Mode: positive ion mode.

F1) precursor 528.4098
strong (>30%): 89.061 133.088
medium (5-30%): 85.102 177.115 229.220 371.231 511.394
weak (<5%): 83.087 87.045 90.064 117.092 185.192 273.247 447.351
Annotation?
Composition C26H58NO9+; not identified further. A better scan would help confirm this. RT = 6.1 min

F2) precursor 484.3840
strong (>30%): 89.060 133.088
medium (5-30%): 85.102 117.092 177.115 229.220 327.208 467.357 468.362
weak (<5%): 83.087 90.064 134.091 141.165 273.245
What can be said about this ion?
Likely formula C24H50O8 ([M+NH4]+, ion C24H54NO8+). Likely class: Organooxygen compounds. A better scan would help confirm this. RT = 6.1 min.
Chance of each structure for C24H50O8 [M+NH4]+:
- 45% CCCCCCCCCCOCCOCCOCCOCCOCCOCCOCCO
- 3% CC(C)CCCCCCCOCCOCCOCCOCCOCCOCCOCCO
- 52% something else
Assigned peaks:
- m/z 85.102 C6H13+
- m/z 89.060 C4H9O2+
- m/z 117.092 C6H13O2+
- m/z 177.115 C11H15NO+•

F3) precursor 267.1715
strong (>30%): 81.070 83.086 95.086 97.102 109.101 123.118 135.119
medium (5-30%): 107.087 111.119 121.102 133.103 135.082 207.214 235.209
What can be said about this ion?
Formula candidates: C12H28O4P+ (50% of fragment height). By mass alone: 121.102 C9H13+, 109.101 C8H13+, 97.102 C7H13+, 95.086 C7H11+, 83.086 C6H11+, 81.070 C6H9+. RT = 6.1 min

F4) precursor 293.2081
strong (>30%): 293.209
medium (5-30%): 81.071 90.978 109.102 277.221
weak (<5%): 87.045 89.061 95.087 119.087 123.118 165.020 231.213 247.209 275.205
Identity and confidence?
Composition C16H30NaO3+; not identified further. Another ion of the same compound would help confirm this. RT = 6.1 min

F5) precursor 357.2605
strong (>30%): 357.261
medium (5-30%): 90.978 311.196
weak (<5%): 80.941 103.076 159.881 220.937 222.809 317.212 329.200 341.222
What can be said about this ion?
Composition C18H38NaO5+; not identified further. Another ion of the same compound would help confirm this. RT = 6.1 min

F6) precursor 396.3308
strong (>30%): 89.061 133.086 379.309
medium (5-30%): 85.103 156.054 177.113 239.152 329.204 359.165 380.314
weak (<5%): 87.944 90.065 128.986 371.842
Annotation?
Composition C20H46NO6+; not identified further. A better scan would help confirm this. RT = 6.1 min

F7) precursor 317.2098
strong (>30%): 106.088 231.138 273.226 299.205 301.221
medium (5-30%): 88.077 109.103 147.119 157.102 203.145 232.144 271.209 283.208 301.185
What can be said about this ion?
By mass alone: 88.077 C4H10NO+. RT = 6.2 min

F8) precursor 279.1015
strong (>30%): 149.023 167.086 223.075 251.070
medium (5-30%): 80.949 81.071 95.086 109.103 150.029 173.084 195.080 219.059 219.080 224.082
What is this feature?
Tentative composition C18H15O3+. A better scan would help confirm this. RT = 6.2 min

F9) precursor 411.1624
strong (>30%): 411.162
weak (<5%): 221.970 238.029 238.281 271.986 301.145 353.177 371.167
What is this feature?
Composition C18H28NaO9+; not identified further. Another ion of the same compound would help confirm this. RT = 6.2 min

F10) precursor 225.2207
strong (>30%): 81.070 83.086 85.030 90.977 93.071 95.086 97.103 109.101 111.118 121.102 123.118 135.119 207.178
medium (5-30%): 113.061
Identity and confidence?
Composition C15H29O+; not identified further. A better scan would help confirm this. RT = 6.2 min

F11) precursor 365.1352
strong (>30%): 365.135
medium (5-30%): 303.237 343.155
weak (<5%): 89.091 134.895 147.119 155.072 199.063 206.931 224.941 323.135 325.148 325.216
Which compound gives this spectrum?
Composition C20H22NaO5+; not identified further. Another ion of the same compound would help confirm this. RT = 6.2 min

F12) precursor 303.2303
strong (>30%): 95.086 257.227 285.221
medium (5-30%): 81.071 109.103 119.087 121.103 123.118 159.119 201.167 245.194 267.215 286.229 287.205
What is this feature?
Losses from the precursor: H2O to 285.221, CH2O2 to 257.227. By mass alone: 95.086 C7H11+. RT = 6.2 min

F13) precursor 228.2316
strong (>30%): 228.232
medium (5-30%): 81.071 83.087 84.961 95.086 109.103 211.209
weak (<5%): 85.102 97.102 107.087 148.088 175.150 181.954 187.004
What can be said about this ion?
Composition C14H30NO+; not identified further. RT = 6.2 min

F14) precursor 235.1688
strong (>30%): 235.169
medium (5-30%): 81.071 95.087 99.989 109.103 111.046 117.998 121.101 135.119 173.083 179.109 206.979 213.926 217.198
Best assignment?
Tentative composition C15H23O2+. RT = 6.2 min

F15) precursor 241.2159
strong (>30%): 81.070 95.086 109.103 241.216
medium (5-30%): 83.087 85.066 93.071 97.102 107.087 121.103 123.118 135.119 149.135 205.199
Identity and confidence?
Tentative composition C15H29O2+. This spectrum alone may not be enough to confirm it. RT = 6.3 min

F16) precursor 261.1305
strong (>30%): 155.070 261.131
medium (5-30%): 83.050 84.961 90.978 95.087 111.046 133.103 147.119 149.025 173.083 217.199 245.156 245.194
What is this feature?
No annotation. RT = 6.3 min

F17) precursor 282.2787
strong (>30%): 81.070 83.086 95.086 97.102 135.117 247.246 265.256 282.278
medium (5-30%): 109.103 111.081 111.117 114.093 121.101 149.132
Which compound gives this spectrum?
By mass alone: 111.117 C8H15+, 111.081 C7H11O+, 97.102 C7H13+, 95.086 C7H11+, 83.086 C6H11+, 81.070 C6H9+. RT = 6.3 min

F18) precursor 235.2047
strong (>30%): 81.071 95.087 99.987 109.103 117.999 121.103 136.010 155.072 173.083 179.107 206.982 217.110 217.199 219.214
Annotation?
Tentative composition C16H27O+. A better scan would help confirm this. RT = 6.3 min

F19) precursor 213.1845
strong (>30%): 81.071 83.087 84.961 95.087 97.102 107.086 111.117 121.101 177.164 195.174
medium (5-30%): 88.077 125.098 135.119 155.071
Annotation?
Composition C13H25O2+; not identified further. A better scan would help confirm this. RT = 6.3 min

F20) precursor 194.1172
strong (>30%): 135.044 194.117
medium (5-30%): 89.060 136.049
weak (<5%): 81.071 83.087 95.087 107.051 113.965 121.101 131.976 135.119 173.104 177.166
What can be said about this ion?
Tentative composition C11H16NO2+. A better scan would help confirm this. RT = 6.3 min.
Assigned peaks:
- m/z 121.101 C9H13+ (C2H3NO2 lost)
- m/z 135.044 C8H7O2+ (C3H9N lost)
- m/z 194.117 precursor

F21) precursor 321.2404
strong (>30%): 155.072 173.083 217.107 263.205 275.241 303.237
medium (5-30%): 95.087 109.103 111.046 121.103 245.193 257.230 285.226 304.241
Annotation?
No annotation. RT = 6.4 min

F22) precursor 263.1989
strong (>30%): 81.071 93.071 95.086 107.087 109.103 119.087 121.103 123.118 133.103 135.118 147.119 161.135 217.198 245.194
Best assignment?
By mass alone: 95.086 C7H11+. RT = 6.4 min

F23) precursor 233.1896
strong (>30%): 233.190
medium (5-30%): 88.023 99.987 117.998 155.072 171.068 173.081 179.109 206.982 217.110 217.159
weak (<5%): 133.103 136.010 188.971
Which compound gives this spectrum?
Tentative composition C16H25O+. RT = 6.4 min

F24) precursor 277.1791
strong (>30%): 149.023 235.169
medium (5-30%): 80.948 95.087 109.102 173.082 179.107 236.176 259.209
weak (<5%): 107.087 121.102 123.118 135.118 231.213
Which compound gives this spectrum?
Formula candidates: C17H25O3+ (51% of fragment height). Assuming C17H25O3+: main product ions: 235.169 C15H23O2+, 179.107 C11H15O2+, 149.023 C8H5O3+, 121.102 C9H13+, 109.102 C8H13+, 95.087 C7H11+. Losses from the precursor: C2H2O to 235.169. RT = 6.4 min

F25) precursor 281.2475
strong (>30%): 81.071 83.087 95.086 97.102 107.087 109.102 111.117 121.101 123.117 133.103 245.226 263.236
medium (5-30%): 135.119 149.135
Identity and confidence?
Composition C18H33O2+; not identified further. A better scan would help confirm this. RT = 6.4 min

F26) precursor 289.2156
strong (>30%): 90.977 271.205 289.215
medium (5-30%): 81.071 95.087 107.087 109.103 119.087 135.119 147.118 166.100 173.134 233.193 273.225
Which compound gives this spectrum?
By mass alone: 107.087 C8H11+. RT = 6.4 min

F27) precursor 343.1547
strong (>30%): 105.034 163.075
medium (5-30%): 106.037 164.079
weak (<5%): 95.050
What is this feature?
[M+H]+ of C20H22O5; best candidate, uncertain: Di(propylene glycol) dibenzoate, CC(COCC(C)OC(=O)c1ccccc1)OC(=O)c1ccccc1. Likely class: Benzene and substituted derivatives. RT = 6.4 min.
Chance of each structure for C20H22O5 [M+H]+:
- 61% Di(propylene glycol) dibenzoate, CC(COCC(C)OC(=O)c1ccccc1)OC(=O)c1ccccc1
- 11% 2-(2-benzoyloxypropoxy)propyl benzoate, CC(COC(=O)c1ccccc1)OCC(C)OC(=O)c1ccccc1
- 10% 3-(3-benzoyloxypropoxy)propyl benzoate, O=C(OCCCOCCCOC(=O)c1ccccc1)c1ccccc1
- 9% 2-(1-benzoyloxypropan-2-yloxy)propyl benzoate, CC(COC(=O)c1ccccc1)OC(C)COC(=O)c1ccccc1
- 9% something else
Assigned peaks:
- m/z 105.034 C7H5O+
- m/z 163.075 C10H11O2+

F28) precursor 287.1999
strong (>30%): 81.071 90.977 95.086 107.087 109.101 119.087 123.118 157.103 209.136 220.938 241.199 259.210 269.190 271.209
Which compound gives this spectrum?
Losses from the precursor: H2O to 269.190. By mass alone: 109.101 C8H13+, 95.086 C7H11+. RT = 6.4 min

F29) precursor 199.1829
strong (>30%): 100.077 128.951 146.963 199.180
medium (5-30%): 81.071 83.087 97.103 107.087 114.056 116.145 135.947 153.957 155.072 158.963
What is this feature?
Not annotated. RT = 6.4 min

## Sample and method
Source: Homo sapiens
Mass spectrometer: Q Exactive
Study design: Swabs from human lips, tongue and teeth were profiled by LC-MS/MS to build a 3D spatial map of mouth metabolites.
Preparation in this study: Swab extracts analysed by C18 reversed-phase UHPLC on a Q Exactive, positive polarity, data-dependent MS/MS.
Material: mouth swab
Method: C18 RP-UHPLC, Q Exactive, positive mode
Title: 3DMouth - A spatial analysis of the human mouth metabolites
